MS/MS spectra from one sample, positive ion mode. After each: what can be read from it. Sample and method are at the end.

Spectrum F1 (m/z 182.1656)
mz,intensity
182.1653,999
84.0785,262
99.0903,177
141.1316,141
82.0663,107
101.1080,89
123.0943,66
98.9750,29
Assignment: Ion formula probably C10H20N3+. This scan alone may not settle the call. Observed at 3.1 min.

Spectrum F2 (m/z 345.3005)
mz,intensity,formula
327.2893,999,C20H39O3+ (loss of H2O)
345.2991,390,precursor
253.2522,289,C17H33O+ (loss of C3H8O3)
328.0799,253,
287.3157,102,
271.2646,81,C17H35O2+ (loss of C3H6O2)
57.0725,55,
95.0864,54,C7H11+
85.1021,46,C6H13+
109.1038,41,
71.0867,40,
81.0713,38,
181.0145,30,
Assignment: A weak lead: MG 17:0, C20H40O4, [M+H]+. Estimated probability 0.62. Observed at 3.1 min.

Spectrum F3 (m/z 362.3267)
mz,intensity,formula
327.2899,999,C20H39O3+ (loss of H2O + NH3)
345.3000,511,C20H41O4+ (loss of NH3)
253.2530,215,C17H33O+
362.3268,110,precursor
271.2628,53,C17H35O2+ (loss of C3H9NO2)
57.0727,41,
71.0871,35,
95.0865,34,
Assignment: Likely the lipid MG 17:0 (C20H40O4, [M+NH4]+). Estimated probability 0.83. Observed at 3.1 min.

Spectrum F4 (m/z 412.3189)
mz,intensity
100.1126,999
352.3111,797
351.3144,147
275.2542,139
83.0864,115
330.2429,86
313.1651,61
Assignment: Ranked ion formulas (unconfirmed): C27H42NO2+ 0.31. Low-mass fragments fit 100.1126 C6H14N+, 83.0864 C6H11+. Observed at 3.1 min.

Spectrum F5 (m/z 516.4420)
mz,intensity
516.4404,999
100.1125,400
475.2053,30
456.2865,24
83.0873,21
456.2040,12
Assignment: Ranked ion formulas (unconfirmed): C33H58NO3+ 0.53. Top candidate: [M+H]+ of C33H57NO3. Low-mass fragments fit 100.1125 C6H14N+. Observed at 3.1 min.

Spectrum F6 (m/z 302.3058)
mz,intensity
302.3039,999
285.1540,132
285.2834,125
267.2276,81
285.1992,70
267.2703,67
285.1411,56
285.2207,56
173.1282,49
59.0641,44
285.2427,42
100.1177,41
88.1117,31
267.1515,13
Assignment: Ion formula probably C18H40NO2+. Observed at 3.1 min.

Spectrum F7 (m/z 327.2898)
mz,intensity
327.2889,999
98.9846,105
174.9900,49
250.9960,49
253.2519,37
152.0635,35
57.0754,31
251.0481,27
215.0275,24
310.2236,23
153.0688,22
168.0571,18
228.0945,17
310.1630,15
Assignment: Ion formula probably C20H39O3+. This ion alone may not settle the call. Observed at 3.1 min.

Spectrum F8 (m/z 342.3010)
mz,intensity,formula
296.2962,999,C19H38NO+ (loss of CH2O2)
342.3010,645,precursor
324.2306,166,
100.1119,56,C6H14N+
Assignment: [M+H]+ of C20H39NO3; a weak lead is CCCCCCCCCCCCCCCN1CC(O)CC1C(=O)O or something close to it. Estimated probability 0.52. Observed at 3.1 min.
Candidates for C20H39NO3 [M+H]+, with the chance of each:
  CCCCCCCCCCCCCCCN1CC(O)CC1C(=O)O: 0.52
  2-acetamidooctadecanoic acid, CCCCCCCCCCCCCCCCC(NC(C)=O)C(=O)O: 0.04
  other: 0.44

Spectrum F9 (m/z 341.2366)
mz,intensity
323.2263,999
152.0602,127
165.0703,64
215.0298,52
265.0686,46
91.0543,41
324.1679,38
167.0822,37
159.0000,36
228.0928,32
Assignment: Reads as calcium adduct ion (CaC18H37O3+). Estimated probability 0.53. Observed at 3.2 min.

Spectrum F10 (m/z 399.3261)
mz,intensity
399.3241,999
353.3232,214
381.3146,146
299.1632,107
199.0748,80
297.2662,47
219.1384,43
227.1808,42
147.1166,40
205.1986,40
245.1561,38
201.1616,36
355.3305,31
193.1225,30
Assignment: Composition C27H43O2+; not identified further. Observed at 3.2 min.

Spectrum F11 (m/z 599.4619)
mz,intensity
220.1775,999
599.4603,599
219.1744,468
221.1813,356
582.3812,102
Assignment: Ion formula probably C36H64NaO5+. This ion alone may not settle the call. Observed at 3.2 min.

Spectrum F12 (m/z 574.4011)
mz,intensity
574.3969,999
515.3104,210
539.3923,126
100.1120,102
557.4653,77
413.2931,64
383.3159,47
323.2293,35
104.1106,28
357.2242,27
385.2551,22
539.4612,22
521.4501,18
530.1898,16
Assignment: Low-mass fragments fit 100.1120 C6H14N+. Observed at 3.2 min.

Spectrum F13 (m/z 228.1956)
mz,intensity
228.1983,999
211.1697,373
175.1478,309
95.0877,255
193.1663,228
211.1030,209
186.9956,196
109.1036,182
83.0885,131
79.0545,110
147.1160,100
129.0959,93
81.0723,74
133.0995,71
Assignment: Precursor loses NH3 to 211.1697. Observed at 3.2 min.

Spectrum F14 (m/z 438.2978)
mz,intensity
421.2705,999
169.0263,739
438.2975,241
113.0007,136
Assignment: Ranked ion formulas (unconfirmed): C21H45NO6P+ 0.79. If C21H45NO6P+: assigned ions: 421.2705 C21H42O6P+, 169.0263 C4H10O5P+, 113.0007 CH6O4P+. Precursor loses NH3 to 421.2705. Observed at 3.3 min.

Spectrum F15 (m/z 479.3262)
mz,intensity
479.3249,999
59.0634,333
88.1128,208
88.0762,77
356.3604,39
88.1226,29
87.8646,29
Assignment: Low-mass fragments fit 88.1128 C5H14N+, 88.0762 C4H10NO+. Observed at 3.3 min.

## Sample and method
Organism: Homo sapiens
Material: plasma
Treatment: peak exercise
Method: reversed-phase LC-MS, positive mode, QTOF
Clinical group: healthy control
Data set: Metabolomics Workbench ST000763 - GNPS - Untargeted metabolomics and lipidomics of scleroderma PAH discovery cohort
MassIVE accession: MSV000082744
